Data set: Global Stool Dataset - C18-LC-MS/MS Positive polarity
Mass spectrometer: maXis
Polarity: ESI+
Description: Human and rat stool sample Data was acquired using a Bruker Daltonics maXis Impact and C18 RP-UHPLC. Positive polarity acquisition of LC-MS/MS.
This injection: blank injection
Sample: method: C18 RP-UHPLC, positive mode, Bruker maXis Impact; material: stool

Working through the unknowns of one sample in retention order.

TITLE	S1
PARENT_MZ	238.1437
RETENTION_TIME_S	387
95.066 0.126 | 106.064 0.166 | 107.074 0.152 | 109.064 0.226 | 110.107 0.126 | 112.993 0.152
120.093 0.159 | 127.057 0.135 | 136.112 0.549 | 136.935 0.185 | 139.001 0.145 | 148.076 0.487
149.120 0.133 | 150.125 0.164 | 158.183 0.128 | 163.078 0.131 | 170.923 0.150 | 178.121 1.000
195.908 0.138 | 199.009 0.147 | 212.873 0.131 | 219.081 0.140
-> Tentative composition C13H20NO3+.

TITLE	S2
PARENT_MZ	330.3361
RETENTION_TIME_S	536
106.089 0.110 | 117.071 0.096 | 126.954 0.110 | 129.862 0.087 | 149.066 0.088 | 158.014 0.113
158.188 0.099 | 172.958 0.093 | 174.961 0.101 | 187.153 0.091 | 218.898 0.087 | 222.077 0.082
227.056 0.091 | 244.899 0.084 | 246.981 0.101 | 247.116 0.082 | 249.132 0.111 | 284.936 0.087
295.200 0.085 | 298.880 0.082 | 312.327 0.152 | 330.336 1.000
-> Tentative composition C20H44NO2+.

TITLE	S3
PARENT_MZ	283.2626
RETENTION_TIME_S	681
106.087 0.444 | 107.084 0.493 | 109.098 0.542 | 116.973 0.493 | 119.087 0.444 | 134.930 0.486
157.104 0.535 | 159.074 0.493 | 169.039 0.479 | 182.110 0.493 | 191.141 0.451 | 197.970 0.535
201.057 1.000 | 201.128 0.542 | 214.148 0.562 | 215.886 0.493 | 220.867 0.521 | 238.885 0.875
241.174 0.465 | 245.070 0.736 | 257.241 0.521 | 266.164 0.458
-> Tentative composition C18H35O2+. Much of the strong signal is not assigned to this ion.

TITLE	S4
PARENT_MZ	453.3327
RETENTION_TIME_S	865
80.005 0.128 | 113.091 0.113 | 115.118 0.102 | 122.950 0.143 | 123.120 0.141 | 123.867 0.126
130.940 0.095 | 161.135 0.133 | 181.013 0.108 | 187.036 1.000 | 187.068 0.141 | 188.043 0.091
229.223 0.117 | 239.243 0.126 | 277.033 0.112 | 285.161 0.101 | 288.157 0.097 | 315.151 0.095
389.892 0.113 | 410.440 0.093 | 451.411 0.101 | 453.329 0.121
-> Tentative composition C30H45O3+. A better scan would help confirm this. Much of the strong signal is not assigned to this ion.
